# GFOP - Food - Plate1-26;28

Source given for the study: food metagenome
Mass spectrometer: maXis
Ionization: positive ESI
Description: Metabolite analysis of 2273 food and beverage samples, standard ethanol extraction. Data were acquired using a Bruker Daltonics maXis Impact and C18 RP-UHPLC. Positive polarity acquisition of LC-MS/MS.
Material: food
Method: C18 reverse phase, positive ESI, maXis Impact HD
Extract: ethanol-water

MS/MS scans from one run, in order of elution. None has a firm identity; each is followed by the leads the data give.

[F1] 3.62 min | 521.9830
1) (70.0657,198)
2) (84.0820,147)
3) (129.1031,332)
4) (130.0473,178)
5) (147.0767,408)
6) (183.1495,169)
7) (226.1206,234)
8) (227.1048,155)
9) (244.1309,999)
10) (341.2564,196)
Fragments with one fitting formula: 129.1031 C6H13N2O+, 70.0657 C4H8N+.

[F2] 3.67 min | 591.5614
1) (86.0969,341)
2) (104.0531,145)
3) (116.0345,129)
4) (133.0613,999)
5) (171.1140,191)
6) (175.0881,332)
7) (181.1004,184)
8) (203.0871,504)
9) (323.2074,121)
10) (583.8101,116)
Fragments with one fitting formula: 116.0345 C4H6NO3+, 86.0969 C5H12N+.

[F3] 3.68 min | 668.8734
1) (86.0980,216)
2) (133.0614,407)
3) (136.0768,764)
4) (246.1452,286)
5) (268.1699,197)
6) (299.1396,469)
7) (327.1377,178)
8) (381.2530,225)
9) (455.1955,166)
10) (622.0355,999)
No annotation.

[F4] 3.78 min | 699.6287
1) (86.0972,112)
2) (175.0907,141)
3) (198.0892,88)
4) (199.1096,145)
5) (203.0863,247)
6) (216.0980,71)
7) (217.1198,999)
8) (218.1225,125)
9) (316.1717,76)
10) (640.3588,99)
Fragments with one fitting formula: 86.0972 C5H12N+.

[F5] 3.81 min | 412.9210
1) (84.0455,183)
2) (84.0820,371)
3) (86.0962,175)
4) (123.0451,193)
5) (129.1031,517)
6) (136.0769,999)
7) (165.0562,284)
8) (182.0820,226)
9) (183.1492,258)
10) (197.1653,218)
Fragments with one fitting formula: 129.1031 C6H13N2O+, 123.0451 C7H7O2+, 86.0962 C5H12N+.

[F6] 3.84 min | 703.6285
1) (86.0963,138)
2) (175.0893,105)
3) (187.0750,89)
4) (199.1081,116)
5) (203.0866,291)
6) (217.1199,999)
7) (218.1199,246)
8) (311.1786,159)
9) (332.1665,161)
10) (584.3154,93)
Fragments with one fitting formula: 86.0963 C5H12N+.

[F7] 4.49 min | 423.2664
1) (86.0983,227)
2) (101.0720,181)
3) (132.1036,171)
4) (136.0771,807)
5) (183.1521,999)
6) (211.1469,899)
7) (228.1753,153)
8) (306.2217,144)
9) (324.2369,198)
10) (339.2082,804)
Fragments with one fitting formula: 101.0720 C4H9N2O+.

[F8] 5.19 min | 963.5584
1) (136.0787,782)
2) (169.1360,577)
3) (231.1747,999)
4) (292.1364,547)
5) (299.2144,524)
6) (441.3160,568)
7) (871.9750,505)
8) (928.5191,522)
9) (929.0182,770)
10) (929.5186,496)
Losses from the precursor: H2O + NH3 to 928.5191.

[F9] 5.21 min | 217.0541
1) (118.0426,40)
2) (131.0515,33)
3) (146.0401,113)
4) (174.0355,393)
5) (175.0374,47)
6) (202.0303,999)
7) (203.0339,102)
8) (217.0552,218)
Tentative formulas, best first: C9H13O4S+ (73% of fragment height).

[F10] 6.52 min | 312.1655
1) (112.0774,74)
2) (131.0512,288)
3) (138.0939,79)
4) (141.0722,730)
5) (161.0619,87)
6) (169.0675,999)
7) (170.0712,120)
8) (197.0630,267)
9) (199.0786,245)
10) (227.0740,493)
Ion formula probably C16H26NO3S+.
Peaks: 141.0722 = C8H13S+ loss of C8H13NO3; 161.0619 = C7H13O2S+ loss of C9H13NO; 169.0675 = C9H13OS+ loss of C7H13NO2; 197.0630 = C10H13O2S+ loss of C6H13NO; 199.0786 = C10H15O2S+ loss of C6H11NO; 227.0740 = C11H15O3S+ loss of C5H11N
